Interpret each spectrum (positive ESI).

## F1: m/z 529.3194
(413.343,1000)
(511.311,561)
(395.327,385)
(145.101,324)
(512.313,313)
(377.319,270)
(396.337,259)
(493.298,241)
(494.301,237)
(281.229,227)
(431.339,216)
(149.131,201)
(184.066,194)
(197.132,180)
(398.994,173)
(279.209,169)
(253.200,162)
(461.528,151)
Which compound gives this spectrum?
Ion formula probably C28H49O7S+. Retention 420 s.

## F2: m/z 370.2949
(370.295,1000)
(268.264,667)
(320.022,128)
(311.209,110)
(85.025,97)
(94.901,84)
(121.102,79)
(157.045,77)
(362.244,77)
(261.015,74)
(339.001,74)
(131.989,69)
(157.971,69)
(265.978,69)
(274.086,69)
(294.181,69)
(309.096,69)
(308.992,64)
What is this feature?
Ion formula probably C21H40NO4+. Retention 456 s.

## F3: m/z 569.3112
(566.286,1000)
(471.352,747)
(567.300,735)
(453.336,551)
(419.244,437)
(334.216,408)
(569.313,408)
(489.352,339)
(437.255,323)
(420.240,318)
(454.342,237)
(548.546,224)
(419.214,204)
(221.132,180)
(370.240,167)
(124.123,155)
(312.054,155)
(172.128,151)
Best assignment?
Ion formula probably C28H50NaO8S+. A better scan would help confirm this. Retention 422 s.

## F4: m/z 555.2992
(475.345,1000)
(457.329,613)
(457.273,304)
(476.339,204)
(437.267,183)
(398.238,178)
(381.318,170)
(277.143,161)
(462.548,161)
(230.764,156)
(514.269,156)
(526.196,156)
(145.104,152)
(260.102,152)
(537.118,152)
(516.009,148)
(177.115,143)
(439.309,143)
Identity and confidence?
Ion formula probably C27H48NaO8S+. This ion alone may not settle the call. Much of the strong signal is not assigned to this ion. Retention 400 s.

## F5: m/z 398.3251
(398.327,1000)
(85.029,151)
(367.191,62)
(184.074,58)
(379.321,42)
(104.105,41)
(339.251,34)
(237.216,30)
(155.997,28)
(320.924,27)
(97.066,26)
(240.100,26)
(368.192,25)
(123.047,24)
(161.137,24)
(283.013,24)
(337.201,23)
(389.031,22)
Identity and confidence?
Neutral losses: C3H9N to 339.251. Retention 498 s.

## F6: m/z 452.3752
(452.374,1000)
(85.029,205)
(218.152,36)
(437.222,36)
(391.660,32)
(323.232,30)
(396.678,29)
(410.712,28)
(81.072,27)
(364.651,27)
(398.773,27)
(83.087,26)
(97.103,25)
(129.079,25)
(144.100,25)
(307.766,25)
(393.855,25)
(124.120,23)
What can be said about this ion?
Ion formula probably C27H50NO4+. A better scan would help confirm this. Retention 553 s.

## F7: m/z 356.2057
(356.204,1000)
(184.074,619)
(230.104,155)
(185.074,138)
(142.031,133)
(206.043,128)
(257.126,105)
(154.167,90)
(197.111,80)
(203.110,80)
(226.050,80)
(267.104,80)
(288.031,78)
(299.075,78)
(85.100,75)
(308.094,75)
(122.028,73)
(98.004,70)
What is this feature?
Unknown. Retention 550 s.

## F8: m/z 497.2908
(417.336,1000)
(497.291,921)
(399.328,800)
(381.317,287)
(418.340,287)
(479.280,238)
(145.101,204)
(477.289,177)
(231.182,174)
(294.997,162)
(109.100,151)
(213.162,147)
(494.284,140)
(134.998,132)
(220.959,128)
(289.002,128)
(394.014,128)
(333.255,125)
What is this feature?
Neutral losses: H2O to 479.280, SO3 to 417.336. Retention 398 s.

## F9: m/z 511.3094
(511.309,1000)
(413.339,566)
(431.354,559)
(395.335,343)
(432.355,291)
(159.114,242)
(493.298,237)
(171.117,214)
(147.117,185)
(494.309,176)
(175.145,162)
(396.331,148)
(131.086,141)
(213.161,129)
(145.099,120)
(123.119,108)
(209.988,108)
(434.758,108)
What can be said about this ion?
Ion formula C28H47O6S+; adduct and structure open. Retention 418 s.

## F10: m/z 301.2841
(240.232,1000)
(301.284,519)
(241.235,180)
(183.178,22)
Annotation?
[M+H]+ of C17H36N2O2; probably lauramidopropyl dimethylamine oxide, CCCCCCCCCCCC(=O)NCCC[N+](C)(C)[O-] or a near isomer. Class: Fatty Acyls. Confidence 0.76. Retention 409 s.
Peak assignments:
240.232: C15H30NO+ (C2H7NO lost)
301.284: C17H37N2O2+ precursor
Chance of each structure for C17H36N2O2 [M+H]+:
lauramidopropyl dimethylamine oxide, CCCCCCCCCCCC(=O)NCCC[N+](C)(C)[O-] (0.76)
other (0.24)

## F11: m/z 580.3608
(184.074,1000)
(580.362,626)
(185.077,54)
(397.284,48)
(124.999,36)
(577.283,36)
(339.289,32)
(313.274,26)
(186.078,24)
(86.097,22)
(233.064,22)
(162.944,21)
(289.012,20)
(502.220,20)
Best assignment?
Likely the lipid PC 20:1;O (C28H54NO9P, [M+H]+). Confidence 0.75. Retention 529 s.
Peak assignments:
184.074: C5H15NO4P+
397.284: C23H42O3P+
580.362: C28H55NO9P+ precursor

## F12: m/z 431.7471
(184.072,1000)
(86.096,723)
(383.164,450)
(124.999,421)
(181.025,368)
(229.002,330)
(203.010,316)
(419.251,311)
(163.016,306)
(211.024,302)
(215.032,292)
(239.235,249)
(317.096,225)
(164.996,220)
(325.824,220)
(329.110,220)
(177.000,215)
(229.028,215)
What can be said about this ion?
Not annotated. Retention 626 s.

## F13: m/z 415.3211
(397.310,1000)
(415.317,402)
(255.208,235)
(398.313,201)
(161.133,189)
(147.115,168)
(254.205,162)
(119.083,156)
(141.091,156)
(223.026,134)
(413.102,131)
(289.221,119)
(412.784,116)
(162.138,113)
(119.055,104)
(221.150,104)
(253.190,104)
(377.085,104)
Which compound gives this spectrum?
Ion formula C27H43O3+; adduct and structure open. Retention 422 s.

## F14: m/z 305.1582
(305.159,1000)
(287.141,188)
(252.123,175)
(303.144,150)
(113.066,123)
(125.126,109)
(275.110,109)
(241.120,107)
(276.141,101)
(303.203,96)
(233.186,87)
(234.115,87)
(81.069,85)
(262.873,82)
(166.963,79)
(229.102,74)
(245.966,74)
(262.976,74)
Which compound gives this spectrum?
No annotation. Retention 608 s.

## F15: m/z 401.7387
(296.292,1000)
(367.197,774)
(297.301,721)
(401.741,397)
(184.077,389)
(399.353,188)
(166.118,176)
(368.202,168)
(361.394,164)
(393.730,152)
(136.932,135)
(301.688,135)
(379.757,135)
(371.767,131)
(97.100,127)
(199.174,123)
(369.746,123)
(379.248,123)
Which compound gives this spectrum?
Unassigned. Retention 502 s.

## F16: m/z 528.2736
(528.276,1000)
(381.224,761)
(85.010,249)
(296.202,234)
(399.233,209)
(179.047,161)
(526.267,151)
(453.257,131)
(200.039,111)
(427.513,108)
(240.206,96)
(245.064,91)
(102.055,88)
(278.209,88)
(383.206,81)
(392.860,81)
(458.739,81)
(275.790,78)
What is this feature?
Neutral losses: C5H7NO3 to 399.233. Retention 404 s.

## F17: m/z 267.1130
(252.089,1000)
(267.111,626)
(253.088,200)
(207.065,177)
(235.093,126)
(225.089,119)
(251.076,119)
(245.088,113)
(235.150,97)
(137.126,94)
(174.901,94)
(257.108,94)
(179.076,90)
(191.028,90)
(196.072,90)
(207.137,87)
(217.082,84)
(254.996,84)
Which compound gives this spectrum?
C16H15N2O2+; most likely C16H14N2O2 as [M+H]+. No structure assigned. Confidence 0.84. Retention 455 s.
Peak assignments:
252.089: C15H12N2O2+•
267.111: C16H15N2O2+ precursor

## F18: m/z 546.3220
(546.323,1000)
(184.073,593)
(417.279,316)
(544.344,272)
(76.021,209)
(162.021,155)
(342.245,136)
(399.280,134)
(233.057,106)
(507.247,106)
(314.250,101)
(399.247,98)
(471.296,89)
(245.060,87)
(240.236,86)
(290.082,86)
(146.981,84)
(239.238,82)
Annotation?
Neutral losses: C5H7NO3 to 417.279. Retention 514 s.

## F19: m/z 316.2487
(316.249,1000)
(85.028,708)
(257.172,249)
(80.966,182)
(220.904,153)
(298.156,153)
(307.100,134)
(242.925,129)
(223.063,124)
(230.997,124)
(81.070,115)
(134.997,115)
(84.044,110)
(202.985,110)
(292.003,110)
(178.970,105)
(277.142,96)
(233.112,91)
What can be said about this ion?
Ion formula C17H34NO4+; adduct and structure open. Retention 383 s.

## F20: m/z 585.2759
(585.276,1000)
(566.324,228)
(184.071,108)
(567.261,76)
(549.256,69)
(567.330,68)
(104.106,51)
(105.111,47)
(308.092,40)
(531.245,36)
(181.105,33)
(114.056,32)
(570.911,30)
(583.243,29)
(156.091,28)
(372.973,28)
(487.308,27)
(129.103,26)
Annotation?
Neutral losses: 2 H2O to 549.256, 3 H2O to 531.245. Retention 420 s.

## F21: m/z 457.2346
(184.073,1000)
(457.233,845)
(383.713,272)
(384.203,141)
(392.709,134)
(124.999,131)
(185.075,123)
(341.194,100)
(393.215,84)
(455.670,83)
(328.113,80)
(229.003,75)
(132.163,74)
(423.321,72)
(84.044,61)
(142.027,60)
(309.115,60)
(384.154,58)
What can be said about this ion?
No confident match or formula. Retention 469 s.

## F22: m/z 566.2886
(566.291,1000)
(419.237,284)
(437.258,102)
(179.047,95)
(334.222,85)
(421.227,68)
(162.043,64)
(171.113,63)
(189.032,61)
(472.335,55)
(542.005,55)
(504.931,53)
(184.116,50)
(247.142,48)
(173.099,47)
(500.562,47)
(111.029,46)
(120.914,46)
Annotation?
Unassigned. Retention 426 s.

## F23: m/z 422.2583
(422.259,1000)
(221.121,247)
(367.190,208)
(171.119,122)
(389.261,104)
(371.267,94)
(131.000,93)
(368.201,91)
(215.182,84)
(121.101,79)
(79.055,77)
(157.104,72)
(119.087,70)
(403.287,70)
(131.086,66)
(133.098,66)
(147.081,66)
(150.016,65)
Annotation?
Unassigned. Retention 587 s.

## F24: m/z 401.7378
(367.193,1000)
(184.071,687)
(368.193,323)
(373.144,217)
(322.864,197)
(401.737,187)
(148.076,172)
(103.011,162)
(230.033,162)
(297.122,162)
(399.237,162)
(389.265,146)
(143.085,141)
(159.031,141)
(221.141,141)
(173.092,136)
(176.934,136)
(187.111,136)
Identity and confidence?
No confident match or formula. Retention 479 s.

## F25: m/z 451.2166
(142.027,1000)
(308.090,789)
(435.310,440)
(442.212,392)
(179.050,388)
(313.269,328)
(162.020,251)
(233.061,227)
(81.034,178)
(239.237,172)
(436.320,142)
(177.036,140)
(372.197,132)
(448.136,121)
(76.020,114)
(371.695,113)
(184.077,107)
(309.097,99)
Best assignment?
Not annotated. Retention 461 s.

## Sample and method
Sample origin: Mus musculus
Mass spectrometer: maXis
Dataset: CalTech murine model autism study
